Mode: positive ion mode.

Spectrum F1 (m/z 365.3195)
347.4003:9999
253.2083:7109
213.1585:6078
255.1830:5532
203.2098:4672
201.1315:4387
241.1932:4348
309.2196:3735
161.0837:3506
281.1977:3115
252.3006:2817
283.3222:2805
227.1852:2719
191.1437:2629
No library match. No confident formula. tR 21.1 min.

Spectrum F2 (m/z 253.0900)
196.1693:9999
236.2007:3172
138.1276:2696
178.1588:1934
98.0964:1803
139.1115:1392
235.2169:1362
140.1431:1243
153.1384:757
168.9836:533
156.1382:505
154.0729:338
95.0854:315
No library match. No confident formula. By mass alone: 139.1115 C9H15O+. tR 21.2 min.

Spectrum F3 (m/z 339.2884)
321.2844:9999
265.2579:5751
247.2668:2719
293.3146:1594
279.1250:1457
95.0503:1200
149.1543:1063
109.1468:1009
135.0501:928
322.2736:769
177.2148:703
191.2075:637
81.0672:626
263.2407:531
Ion formula C21H39O3+; adduct and structure open. This scan alone may not settle the call. Much of the strong signal is not assigned to this ion. tR 21.4 min.

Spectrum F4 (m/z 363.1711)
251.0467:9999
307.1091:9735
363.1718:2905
C20H28O4P+; most likely C20H27O4P as [M+H]+. No structure assigned. Likely class: Organic phosphoric acids and derivatives. Confidence 0.72. tR 21.4 min.
Annotated peaks: 363.1718: precursor; 307.1091: C16H20O4P+; 251.0467: C12H12O4P+
Possible structures for C20H27O4P [M+H]+ (probability): bis(4-tert-butylphenyl) hydrogen phosphate, CC(C)(C)c1ccc(OP(=O)(O)Oc2ccc(C(C)(C)C)cc2)cc1 0.28; bis(2-tert-butylphenyl) hydrogen phosphate, CC(C)(C)c1ccccc1OP(=O)(O)Oc1ccccc1C(C)(C)C 0.08; not listed 0.64

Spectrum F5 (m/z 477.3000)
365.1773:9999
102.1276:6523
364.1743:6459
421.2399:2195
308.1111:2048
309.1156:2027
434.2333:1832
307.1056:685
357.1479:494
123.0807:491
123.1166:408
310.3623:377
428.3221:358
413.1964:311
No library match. No confident formula. Losses from the precursor: C4H8 to 421.2399. By mass alone: 102.1276 C6H16N+. tR 21.5 min.

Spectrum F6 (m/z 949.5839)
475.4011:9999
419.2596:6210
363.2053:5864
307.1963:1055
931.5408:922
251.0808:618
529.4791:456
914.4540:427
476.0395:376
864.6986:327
Ion formula probably C56H87O8P2+. This scan alone may not settle the call. tR 21.5 min.

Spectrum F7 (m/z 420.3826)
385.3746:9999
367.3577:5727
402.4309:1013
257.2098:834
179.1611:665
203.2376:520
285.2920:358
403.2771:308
Ion formula probably C27H50NO2+. This scan alone may not settle the call. Much of the strong signal is not assigned to this ion. tR 21.7 min.

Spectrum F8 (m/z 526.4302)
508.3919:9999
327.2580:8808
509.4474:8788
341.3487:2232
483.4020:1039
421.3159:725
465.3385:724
Ion formula C27H60NO8+; adduct and structure open. This scan alone may not settle the call. Much of the strong signal is not assigned to this ion. tR 21.8 min.

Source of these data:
Source: Homo sapiens
Acquired on: LTQ Orbitrap Velos
Study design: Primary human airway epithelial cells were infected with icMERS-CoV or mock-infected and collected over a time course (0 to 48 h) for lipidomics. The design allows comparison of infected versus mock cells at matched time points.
Material: primary human airway epithelial cells
Time: 0 h
Extract: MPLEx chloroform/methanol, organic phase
Treatment: icMERS-CoV infection
Method: lipidomics, positive mode, LTQ Orbitrap Velos, HSS T3 column
Study: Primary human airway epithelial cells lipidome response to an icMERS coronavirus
